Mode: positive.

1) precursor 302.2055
86.0972 999 C5H12N+
100.0737 179
199.1778 155
84.0437 148 C4H6NO+
171.0745 136
147.0830 134
156.0783 134
129.1031 126 C6H13N2O+
183.1125 116 C9H15N2O2+
120.0797 110
145.0951 105
110.0723 99
175.1219 94 C11H15N2+
185.1643 91 C10H21N2O+
256.0201 89
116.0728 80
279.0958 78
149.0693 77
209.0857 74
215.1320 74
199.0630 71
219.0737 71
84.0798 70 C5H10N+
212.9695 70
110.9949 68
182.1042 68
217.0819 68
277.0371 68
Tentative composition C14H28N3O4+. A better scan would help confirm this. Elutes at 2.1 min.
Candidates for C14H27N3O4 [M+H]+, with the chance of each: Leu-Gly-Ile, CCC(C)C(NC(=O)CNC(=O)C(N)CC(C)C)C(=O)O, p=0.11; Gly-Ile-Ile, CCC(C)C(NC(=O)C(NC(=O)CN)C(C)CC)C(=O)O, p=0.07; Leu-Ile-Gly, CCC(C)C(NC(=O)C(N)CC(C)C)C(=O)NCC(=O)O, p=0.07; Ile-Gly-Ile, CCC(C)C(N)C(=O)NCC(=O)NC(C(=O)O)C(C)CC, p=0.06; CC(C)CC(N)C(=O)NCC(=O)NC(CC(C)C)C(=O)O, p=0.04; none of these, p=0.65

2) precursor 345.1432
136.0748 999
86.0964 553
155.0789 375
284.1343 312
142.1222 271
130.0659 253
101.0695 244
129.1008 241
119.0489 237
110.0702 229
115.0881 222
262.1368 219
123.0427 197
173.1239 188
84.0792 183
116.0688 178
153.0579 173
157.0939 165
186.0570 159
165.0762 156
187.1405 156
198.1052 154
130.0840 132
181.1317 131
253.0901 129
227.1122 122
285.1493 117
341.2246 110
Tentative composition C18H21N2O5+. A better scan would help confirm this. Elutes at 2.1 min.

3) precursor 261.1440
86.0963 999 C5H12N+
84.0441 682 C4H6NO+
84.0805 267 C5H10N+
120.0814 263 C8H10N+
104.0535 252
133.0320 224
129.1021 184 C6H13N2O+
159.0915 180 C10H11N2+
132.0798 172 C9H10N+
130.0544 152
110.0704 144
144.0805 129 C10H10N+
150.0570 124
130.0947 118
146.0620 98
166.0643 92
152.0667 87
102.0550 86 C4H8NO2+
170.0617 82
244.1696 80
122.0605 79 C7H8NO+
147.1110 77
167.0791 72
213.0905 72
175.1206 66
185.1261 65
87.1017 64
134.9324 64
[M+H]+ of C11H20N2O5; probably gamma-Glutamylleucine, CC(C)CC(NC(=O)CCC(N)C(=O)O)C(=O)O or a near isomer. Class: Carboxylic acids and derivatives. Elutes at 2.2 min.
Candidates for C11H20N2O5 [M+H]+, with the chance of each: gamma-Glutamylleucine, CC(C)CC(NC(=O)CCC(N)C(=O)O)C(=O)O, p=0.42; gamma-Glu-Ile, CCC(C)C(NC(=O)CCC(N)C(=O)O)C(=O)O, p=0.11; none of these, p=0.47

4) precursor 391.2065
230.1374 999 C11H20NO4+
309.1832 594
120.0807 315 C8H10N+
307.1633 308
164.1060 257 C10H14NO+
189.0861 222 C7H13N2O4+
357.2030 215
355.1844 210 C17H27N2O6+
86.0973 174 C5H12N+
86.0606 157 C4H8NO+
84.0810 153 C5H10N+
231.1377 135 C15H19O2+
212.1251 130
190.0894 115
198.1138 112
196.1363 109
129.1016 108 C6H13N2O+
112.0823 97
126.0899 93
214.1425 88 C11H20NO3+
150.0895 86
373.1943 84
84.0467 82
172.0960 81 C8H14NO3+
110.0715 80
339.1917 78
121.0832 67
127.0473 65
Likely formula C17H30N2O8 ([M+H]+, ion C17H31N2O8+). Class: Carboxylic acids and derivatives. A better scan would help confirm this. Elutes at 2.2 min.
Candidates for C17H30N2O8 [M+H]+, with the chance of each: CC(C)CC(NCC(=O)C(O)C(O)C(O)CO)C(=O)N1CCCC1C(=O)O (in silico), p=0.14; none of these, p=0.86

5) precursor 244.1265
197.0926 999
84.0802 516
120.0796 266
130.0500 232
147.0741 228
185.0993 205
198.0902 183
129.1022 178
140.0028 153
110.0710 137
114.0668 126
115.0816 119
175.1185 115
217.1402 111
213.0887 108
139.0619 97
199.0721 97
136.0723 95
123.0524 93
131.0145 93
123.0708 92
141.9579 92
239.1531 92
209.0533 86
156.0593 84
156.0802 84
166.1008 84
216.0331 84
Fragments with one fitting formula: 84.0802 C5H10N+. No formula scored well. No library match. Elutes at 2.2 min.

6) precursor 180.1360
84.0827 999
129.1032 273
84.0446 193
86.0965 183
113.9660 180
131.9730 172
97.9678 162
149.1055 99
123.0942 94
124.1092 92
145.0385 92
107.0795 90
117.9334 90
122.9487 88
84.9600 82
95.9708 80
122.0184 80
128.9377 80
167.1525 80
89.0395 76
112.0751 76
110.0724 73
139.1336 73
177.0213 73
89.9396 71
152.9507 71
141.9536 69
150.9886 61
Fragments with one fitting formula: 86.0965 C5H12N+. No formula scored well. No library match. Elutes at 2.2 min.

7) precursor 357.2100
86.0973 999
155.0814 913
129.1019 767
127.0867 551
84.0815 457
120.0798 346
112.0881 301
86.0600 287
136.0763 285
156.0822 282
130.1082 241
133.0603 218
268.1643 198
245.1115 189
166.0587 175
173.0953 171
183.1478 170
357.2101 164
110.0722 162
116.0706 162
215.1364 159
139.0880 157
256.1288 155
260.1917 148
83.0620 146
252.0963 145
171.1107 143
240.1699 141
Fragments with one fitting formula: 136.0763 C8H10NO+, 127.0867 C6H11N2O+, 116.0706 C5H10NO2+, 86.0973 C5H12N+, 86.0600 C4H8NO+, 84.0815 C5H10N+. No formula scored well. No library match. Elutes at 2.2 min.

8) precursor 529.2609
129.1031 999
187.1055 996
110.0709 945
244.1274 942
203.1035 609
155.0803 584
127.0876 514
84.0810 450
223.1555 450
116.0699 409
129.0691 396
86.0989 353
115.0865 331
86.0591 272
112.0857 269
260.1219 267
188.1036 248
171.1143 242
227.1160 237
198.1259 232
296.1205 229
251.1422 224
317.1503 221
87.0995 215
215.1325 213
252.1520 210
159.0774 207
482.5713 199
Fragments with one fitting formula: 129.1031 C6H13N2O+, 129.0691 C10H9+, 116.0699 C5H10NO2+, 115.0865 C5H11N2O+, 110.0709 C5H8N3+, 86.0591 C4H8NO+, 84.0810 C5H10N+. No formula scored well. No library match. Elutes at 2.2 min.

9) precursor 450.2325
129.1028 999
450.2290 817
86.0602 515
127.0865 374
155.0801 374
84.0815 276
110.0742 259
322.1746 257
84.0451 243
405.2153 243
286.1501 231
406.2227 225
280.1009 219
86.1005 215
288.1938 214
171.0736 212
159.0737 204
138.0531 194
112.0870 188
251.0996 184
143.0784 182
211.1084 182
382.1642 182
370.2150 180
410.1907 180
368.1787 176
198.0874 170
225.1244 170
Fragments with one fitting formula: 129.1028 C6H13N2O+, 86.0602 C4H8NO+, 84.0815 C5H10N+, 84.0451 C4H6NO+. No formula scored well. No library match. Elutes at 2.2 min.

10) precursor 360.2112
86.0968 999 C5H12N+
129.1030 734 C6H13N2O+
84.0807 562 C5H10N+
110.0714 423 C5H8N3+
112.0856 230
141.0658 211 C6H9N2O2+
140.0699 197 C7H10NO2+
199.1811 184 C11H23N2O+
84.0443 171 C4H6NO+
115.0867 163 C5H11N2O+
86.0613 161
155.0845 158
175.1212 156
127.0877 148
143.1171 148 C7H15N2O+
147.1124 144 C6H15N2O2+
116.0717 139
247.1345 133
203.1003 132
130.0601 130 C4H8N3O2+
166.0952 130
178.1374 130
122.0710 127 C6H8N3+
197.1289 127 C10H17N2O2+
132.1062 122
167.0864 122 C13H11+
159.0851 120
141.1037 114
Likely formula C16H29N3O6 ([M+H]+, ion C16H30N3O6+). A better scan would help confirm this. Elutes at 2.3 min.

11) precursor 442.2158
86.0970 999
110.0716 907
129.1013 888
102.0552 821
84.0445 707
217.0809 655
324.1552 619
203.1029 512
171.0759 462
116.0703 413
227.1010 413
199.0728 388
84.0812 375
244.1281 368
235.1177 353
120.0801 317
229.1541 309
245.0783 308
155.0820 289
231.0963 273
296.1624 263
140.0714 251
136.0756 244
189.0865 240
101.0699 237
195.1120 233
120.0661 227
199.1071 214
Fragments with one fitting formula: 171.0759 C7H11N2O3+, 140.0714 C7H10NO2+, 120.0801 C8H10N+, 120.0661 C4H10NO3+, 116.0703 C5H10NO2+, 102.0552 C4H8NO2+, 86.0970 C5H12N+, 84.0812 C5H10N+, 84.0445 C4H6NO+. No formula scored well. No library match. Elutes at 2.4 min.

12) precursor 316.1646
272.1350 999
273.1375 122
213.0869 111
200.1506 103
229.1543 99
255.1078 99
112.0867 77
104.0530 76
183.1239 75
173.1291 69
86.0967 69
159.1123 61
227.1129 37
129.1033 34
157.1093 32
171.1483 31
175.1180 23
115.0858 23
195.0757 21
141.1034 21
Fragments with one fitting formula: 112.0867 C5H10N3+, 86.0967 C5H12N+. No formula scored well. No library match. Elutes at 2.4 min.

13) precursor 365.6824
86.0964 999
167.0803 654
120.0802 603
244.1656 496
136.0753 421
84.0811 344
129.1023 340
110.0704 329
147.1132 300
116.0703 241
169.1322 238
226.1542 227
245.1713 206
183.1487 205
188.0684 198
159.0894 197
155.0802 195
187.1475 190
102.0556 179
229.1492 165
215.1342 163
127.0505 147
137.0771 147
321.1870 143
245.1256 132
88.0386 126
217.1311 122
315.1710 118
Fragments with one fitting formula: 129.1023 C6H13N2O+, 120.0802 C8H10N+, 116.0703 C5H10NO2+, 110.0704 C5H8N3+, 102.0556 C4H8NO2+, 88.0386 C3H6NO2+, 86.0964 C5H12N+, 84.0811 C5H10N+. No formula scored well. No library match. Elutes at 2.5 min.

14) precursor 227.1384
227.1393 999 precursor
183.0910 828
86.0601 742 C4H8NO+
212.0365 457
114.0546 406 C5H8NO2+
199.1442 385 C10H19N2O2+
136.1113 384 C9H14N+
86.0976 315
114.0928 307
125.0715 302 C6H9N2O+
153.1378 204 C9H17N2+
80.0498 164 C5H6N+
181.0958 160
143.0802 141
181.1327 130 C10H17N2O+
108.0439 127 C6H6NO+
158.0280 108
87.0638 100
170.0702 98
115.0543 94 C9H7+
84.0464 92
110.0724 91
83.0618 91
154.1230 83 C9H16NO+
153.1082 63
128.1096 60
184.0906 60
210.1133 59 C11H16NO3+
Ion formula C11H19N2O3+; adduct and structure open. Class: Carboxylic acids and derivatives. Elutes at 2.5 min.

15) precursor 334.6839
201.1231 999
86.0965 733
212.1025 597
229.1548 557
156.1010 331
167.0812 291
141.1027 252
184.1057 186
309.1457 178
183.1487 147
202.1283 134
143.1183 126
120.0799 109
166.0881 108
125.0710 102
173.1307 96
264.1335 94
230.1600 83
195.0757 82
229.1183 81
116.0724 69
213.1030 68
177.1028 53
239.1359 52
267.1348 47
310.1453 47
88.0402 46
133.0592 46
Fragments with one fitting formula: 120.0799 C8H10N+, 86.0965 C5H12N+. No formula scored well. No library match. Elutes at 2.6 min.

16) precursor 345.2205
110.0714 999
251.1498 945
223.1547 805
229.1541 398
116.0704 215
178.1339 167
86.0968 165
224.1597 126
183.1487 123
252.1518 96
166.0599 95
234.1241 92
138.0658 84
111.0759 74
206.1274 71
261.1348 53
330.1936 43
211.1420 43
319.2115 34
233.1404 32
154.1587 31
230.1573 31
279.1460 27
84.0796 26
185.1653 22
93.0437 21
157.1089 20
Likely magnesium adduct ion: MgC13H34N2O5Na+. Elutes at 2.8 min.

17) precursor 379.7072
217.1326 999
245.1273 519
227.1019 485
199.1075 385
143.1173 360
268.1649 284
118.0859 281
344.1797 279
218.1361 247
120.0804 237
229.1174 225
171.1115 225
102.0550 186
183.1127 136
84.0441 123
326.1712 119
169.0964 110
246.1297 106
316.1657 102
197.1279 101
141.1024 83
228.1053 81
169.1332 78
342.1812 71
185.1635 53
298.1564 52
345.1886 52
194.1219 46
Fragments with one fitting formula: 141.1024 C7H13N2O+, 120.0804 C8H10N+, 118.0859 C5H12NO2+, 102.0550 C4H8NO2+, 84.0441 C4H6NO+. No formula scored well. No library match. Elutes at 2.8 min.

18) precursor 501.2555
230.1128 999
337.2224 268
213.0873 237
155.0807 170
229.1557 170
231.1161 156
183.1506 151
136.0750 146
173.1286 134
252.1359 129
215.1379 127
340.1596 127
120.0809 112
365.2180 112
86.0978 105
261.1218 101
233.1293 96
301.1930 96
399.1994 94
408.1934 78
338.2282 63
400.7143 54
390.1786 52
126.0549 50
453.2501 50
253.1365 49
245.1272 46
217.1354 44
Fragments with one fitting formula: 120.0809 C8H10N+. Formula candidates: C22H37N4O9+ (score 0.09, explains 84%). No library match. Elutes at 2.8 min.

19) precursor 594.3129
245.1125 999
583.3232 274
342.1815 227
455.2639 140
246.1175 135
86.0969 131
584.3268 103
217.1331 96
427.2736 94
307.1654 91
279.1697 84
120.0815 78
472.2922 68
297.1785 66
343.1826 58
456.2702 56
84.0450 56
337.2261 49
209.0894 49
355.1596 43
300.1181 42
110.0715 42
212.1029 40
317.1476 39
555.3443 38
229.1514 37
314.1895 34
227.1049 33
Fragments with one fitting formula: 120.0815 C8H10N+, 86.0969 C5H12N+, 84.0450 C4H6NO+. No formula scored well. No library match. Elutes at 2.9 min.

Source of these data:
MS platform: maXis
Preparation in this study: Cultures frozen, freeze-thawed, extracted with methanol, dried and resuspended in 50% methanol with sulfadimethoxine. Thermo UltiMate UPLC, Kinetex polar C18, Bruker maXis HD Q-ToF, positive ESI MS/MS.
Sample metadata: strain: Propionibacterium acnes HL082PA2; extract: methanol; method: polar C18 reverse phase, positive ESI, maXis Q-ToF; medium: reinforced clostridial medium with bile salts; time: 72 h anaerobic incubation; run type: medium control
Title: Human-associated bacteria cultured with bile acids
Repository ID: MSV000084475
